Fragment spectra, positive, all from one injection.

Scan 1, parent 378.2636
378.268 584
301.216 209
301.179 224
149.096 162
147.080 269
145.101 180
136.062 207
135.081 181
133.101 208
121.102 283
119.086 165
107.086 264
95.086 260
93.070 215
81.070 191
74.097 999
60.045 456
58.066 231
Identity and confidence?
By mass alone: 149.096 C10H13O+, 135.081 C9H11O+, 119.086 C9H11+, 107.086 C8H11+, 95.086 C7H11+, 93.070 C7H9+, 81.070 C6H9+. Formula: undetermined. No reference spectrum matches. Retention 3.5 min.

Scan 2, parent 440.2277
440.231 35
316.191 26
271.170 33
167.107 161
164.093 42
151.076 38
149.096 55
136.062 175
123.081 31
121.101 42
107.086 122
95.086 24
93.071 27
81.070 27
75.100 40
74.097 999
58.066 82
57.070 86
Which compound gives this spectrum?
By mass alone: 167.107 C10H15O2+, 149.096 C10H13O+, 107.086 C8H11+, 74.097 C4H12N+. Formula: undetermined. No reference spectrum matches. Retention 3.5 min.

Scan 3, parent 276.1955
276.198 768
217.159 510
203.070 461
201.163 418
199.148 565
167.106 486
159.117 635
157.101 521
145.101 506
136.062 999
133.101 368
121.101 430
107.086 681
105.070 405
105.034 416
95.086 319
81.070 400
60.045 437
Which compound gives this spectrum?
Tentative composition C17H26NO2+. Estimated probability 0.61. Retention 3.5 min.
Annotated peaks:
- 276.198 = C17H26NO2+ (precursor)
- 217.159 = C15H21O+ (C2H5NO lost)
- 201.163 = C15H21+ (C2H5NO2 lost)
- 199.148 = C15H19+ (C2H7NO2 lost)
- 167.106 = C10H15O2+
- 107.086 = C8H11+
- 105.070 = C8H9+
- 105.034 = C7H5O+
- 95.086 = C7H11+
- 81.070 = C6H9+
- 60.045 = C2H6NO+

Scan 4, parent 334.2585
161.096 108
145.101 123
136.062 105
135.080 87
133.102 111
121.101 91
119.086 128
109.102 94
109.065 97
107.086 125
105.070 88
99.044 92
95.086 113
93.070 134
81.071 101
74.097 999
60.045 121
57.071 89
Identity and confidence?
Tentative composition C17H36NO5+. The call may need more than this one scan. Estimated probability 0.63. Retention 3.5 min.
Annotated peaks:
- 161.096 = C11H13O+
- 135.080 = C9H11O+
- 119.086 = C9H11+
- 109.102 = C8H13+
- 109.065 = C7H9O+
- 107.086 = C8H11+
- 105.070 = C8H9+
- 99.044 = C5H7O2+
- 95.086 = C7H11+
- 93.070 = C7H9+
- 81.071 = C6H9+
- 57.071 = C4H9+

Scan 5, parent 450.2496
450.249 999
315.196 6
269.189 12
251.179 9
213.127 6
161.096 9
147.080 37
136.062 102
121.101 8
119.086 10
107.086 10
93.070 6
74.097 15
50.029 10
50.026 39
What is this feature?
By mass alone: 147.080 C10H11O+, 119.086 C9H11+, 107.086 C8H11+, 93.070 C7H9+, 74.097 C4H12N+. Formula: undetermined. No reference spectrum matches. Retention 3.6 min.

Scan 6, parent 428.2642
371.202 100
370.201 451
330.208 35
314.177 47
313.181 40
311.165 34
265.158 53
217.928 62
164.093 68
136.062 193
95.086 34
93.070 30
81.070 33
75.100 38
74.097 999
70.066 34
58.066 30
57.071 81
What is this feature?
Tentative composition C22H38NO7+. This ion alone may not settle the call. Estimated probability 0.80. Retention 3.6 min.
Annotated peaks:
- 313.181 = C20H25O3+
- 265.158 = C19H21O+
- 164.093 = C6H14NO4+
- 74.097 = C4H12N+
- 57.071 = C4H9+

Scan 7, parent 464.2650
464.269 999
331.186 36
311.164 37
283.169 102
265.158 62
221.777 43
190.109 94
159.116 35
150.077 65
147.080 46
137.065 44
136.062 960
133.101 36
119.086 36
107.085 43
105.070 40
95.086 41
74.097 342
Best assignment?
By mass alone: 150.077 C6H8N5+, 74.097 C4H12N+. Ranked ion formulas (unconfirmed): C26H34N5O3+ (score 0.39, explains 78%). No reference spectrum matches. Retention 3.6 min.

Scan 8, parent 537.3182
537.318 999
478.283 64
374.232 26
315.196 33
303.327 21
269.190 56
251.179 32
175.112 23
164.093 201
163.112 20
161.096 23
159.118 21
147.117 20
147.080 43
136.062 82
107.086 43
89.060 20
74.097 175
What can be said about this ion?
By mass alone: 164.093 C7H10N5+, 163.112 C11H15O+, 107.086 C8H11+, 89.060 C4H9O2+, 74.097 C4H12N+. Ranked ion formulas (unconfirmed): C29H41N6O4+ (score 0.14, explains 86%). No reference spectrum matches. Retention 3.6 min.

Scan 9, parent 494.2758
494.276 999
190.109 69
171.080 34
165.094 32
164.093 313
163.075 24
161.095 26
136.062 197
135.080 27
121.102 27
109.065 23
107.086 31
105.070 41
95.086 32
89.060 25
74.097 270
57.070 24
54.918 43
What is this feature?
By mass alone: 164.093 C7H10N5+, 135.080 C9H11O+, 109.065 C7H9O+, 107.086 C8H11+, 105.070 C8H9+, 95.086 C7H11+, 89.060 C4H9O2+, 74.097 C4H12N+, 57.070 C4H9+. Ranked ion formulas (unconfirmed): C27H36N5O4+ (score 0.12, explains 81%). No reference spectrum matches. Retention 3.6 min.

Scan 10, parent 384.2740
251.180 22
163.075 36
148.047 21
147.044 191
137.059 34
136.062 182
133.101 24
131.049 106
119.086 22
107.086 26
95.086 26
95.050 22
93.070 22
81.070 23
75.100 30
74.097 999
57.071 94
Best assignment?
Tentative composition C21H38NO5+. Estimated probability 0.84. Retention 3.6 min.
Annotated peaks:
- 147.044 = C9H7O2+
- 131.049 = C9H7O+
- 57.071 = C4H9+

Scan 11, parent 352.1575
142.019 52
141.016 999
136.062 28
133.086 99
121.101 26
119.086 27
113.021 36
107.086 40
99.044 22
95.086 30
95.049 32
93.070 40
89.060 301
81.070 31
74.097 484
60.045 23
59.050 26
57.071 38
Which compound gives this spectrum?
By mass alone: 89.060 C4H9O2+, 74.097 C4H12N+. Ranked ion formulas (unconfirmed): C12H27NNaO9+ (score 0.20, explains 80%). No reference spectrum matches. Retention 3.6 min.

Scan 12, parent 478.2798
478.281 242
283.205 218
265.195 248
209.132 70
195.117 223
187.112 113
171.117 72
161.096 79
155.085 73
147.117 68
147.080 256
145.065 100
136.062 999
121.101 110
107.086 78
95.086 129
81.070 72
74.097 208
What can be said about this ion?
Tentative composition C26H40NO7+. This ion alone may not settle the call. Estimated probability 0.60. Retention 3.6 min.
Annotated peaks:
- 478.281 = C26H40NO7+ (precursor)
- 283.205 = C20H27O+
- 265.195 = C20H25+
- 209.132 = C16H17+
- 195.117 = C15H15+
- 187.112 = C13H15O+
- 161.096 = C11H13O+
- 155.085 = C12H11+
- 147.080 = C10H11O+
- 145.065 = C10H9O+
- 107.086 = C8H11+
- 95.086 = C7H11+
- 81.070 = C6H9+
- 74.097 = C4H12N+

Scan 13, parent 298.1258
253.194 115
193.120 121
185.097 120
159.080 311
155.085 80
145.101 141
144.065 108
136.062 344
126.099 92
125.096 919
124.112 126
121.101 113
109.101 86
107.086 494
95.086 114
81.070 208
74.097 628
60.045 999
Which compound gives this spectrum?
By mass alone: 159.080 C11H11O+, 155.085 C12H11+, 144.065 C6H10NO3+, 125.096 C8H13O+, 124.112 C8H14N+, 109.101 C8H13+, 107.086 C8H11+, 95.086 C7H11+, 81.070 C6H9+. Formula: undetermined. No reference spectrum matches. Retention 3.7 min.

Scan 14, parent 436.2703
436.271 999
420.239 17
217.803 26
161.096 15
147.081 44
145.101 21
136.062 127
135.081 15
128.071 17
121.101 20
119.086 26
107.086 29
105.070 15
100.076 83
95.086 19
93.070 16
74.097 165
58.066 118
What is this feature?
By mass alone: 135.081 C9H11O+, 128.071 C6H10NO2+, 119.086 C9H11+, 107.086 C8H11+, 105.070 C8H9+, 100.076 C5H10NO+, 95.086 C7H11+, 93.070 C7H9+. Formula: undetermined. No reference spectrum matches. Retention 3.7 min.

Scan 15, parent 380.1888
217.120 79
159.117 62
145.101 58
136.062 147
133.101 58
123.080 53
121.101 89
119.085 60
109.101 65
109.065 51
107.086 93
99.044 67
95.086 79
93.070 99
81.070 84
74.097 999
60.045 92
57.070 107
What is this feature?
By mass alone: 123.080 C8H11O+, 119.085 C9H11+, 109.101 C8H13+, 109.065 C7H9O+, 107.086 C8H11+, 99.044 C5H7O2+, 95.086 C7H11+, 93.070 C7H9+, 81.070 C6H9+. Formula: undetermined. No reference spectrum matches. Retention 3.7 min.

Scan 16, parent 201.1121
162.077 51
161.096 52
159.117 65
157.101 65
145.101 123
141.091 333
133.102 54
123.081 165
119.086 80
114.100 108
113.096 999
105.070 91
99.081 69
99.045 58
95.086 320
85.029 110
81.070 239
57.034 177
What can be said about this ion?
C10H17O4+; most likely C10H16O4 as [M+H]+. No structure assigned. Estimated probability 0.84. Retention 3.7 min.
Annotated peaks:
- 141.091 = C8H13O2+ (C2H4O2 lost)
- 123.081 = C8H11O+ (C2H6O3 lost)
- 119.086 = C9H11+ (CH6O4 lost)
- 113.096 = C7H13O+ (C3H4O3 lost)
- 105.070 = C8H9+ (C2H8O4 lost)
- 99.081 = C6H11O+
- 99.045 = C5H7O2+
- 95.086 = C7H11+
- 85.029 = C4H5O2+
- 81.070 = C6H9+
- 57.034 = C3H5O+

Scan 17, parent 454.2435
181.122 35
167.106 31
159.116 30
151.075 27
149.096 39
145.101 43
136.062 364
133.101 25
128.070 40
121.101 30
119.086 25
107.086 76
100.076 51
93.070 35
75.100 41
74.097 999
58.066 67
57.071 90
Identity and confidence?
By mass alone: 107.086 C8H11+. Formula: undetermined. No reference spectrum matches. Retention 3.7 min.

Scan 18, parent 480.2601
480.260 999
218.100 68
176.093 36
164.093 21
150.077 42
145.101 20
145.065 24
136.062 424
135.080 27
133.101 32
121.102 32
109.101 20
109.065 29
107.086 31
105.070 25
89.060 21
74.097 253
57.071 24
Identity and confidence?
By mass alone: 164.093 C7H10N5+, 150.077 C6H8N5+, 145.065 C10H9O+, 135.080 C9H11O+, 109.065 C7H9O+, 107.086 C8H11+, 105.070 C8H9+, 74.097 C4H12N+. Ranked ion formulas (unconfirmed): C26H34N5O4+ (score 0.17, explains 86%). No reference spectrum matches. Retention 3.7 min.

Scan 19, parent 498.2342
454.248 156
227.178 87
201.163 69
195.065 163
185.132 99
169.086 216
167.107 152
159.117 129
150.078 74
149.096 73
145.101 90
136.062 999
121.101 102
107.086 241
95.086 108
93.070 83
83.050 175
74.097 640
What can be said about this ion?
By mass alone: 167.107 C10H15O2+, 150.078 C6H8N5+, 149.096 C10H13O+, 107.086 C8H11+, 95.086 C7H11+, 93.070 C7H9+, 83.050 C5H7O+. Formula: undetermined. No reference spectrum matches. Retention 3.8 min.

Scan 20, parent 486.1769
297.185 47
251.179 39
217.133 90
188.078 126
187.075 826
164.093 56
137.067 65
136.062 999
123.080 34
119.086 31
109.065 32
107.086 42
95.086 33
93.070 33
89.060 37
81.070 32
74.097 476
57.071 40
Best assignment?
By mass alone: 164.093 C7H10N5+. Formula: undetermined. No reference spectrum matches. Retention 3.8 min.

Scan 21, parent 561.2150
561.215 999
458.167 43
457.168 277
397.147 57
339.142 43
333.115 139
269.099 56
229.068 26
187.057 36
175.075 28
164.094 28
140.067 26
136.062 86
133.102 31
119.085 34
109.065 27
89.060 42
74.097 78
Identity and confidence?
By mass alone: 164.094 C7H10N5+, 119.085 C9H11+, 109.065 C7H9O+, 74.097 C4H12N+. Formula: undetermined. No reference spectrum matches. Retention 3.8 min.

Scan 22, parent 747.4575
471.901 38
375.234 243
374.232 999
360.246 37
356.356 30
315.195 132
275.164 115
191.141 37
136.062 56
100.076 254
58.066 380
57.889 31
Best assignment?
Possibly a dimer of the ion at 374.232. By mass alone: 100.076 C5H10NO+. Formula: undetermined. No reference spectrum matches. Retention 3.8 min.

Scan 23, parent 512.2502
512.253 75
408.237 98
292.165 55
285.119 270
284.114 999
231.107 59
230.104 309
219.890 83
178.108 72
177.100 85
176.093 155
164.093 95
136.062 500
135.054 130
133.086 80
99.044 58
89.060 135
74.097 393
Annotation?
By mass alone: 164.093 C7H10N5+, 99.044 C5H7O2+, 89.060 C4H9O2+, 74.097 C4H12N+. Ranked ion formulas (unconfirmed): C26H34N5O6+ (score 0.17, explains 82%). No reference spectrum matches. Retention 3.8 min.

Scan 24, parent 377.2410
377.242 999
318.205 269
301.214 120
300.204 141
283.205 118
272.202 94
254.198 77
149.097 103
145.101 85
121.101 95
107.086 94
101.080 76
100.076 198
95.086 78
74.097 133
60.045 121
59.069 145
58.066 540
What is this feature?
By mass alone: 107.086 C8H11+, 100.076 C5H10NO+, 95.086 C7H11+. Formula: undetermined. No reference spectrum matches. Retention 3.8 min.

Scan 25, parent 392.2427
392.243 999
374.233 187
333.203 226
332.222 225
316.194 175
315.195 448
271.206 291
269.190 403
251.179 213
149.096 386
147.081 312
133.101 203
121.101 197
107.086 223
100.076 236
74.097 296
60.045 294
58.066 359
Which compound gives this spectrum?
Ion formula C22H34NO5+; adduct and structure open. Estimated probability 1.00. Retention 3.8 min.
Annotated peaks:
- 392.243 = C22H34NO5+ (precursor)
- 374.233 = C22H32NO4+ (H2O lost)
- 332.222 = C20H30NO3+ (C2H4O2 lost)
- 271.206 = C19H27O+
- 269.190 = C19H25O+
- 251.179 = C19H23+
- 149.096 = C10H13O+
- 147.081 = C10H11O+
- 107.086 = C8H11+
- 100.076 = C5H10NO+
- 74.097 = C4H12N+
- 60.045 = C2H6NO+
- 58.066 = C3H8N+

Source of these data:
Source given for the study: environmental samples
Mass spectrometer: Q Exactive HF
Preparation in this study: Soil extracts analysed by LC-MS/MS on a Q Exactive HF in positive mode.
Method: positive mode LC-MS/MS, Q Exactive HF
Material: forest soil
Setting: forest
Dataset: Tuebingen Forest Soil Meta-Metabolome
Tags: Soil, Meta-Metabolome
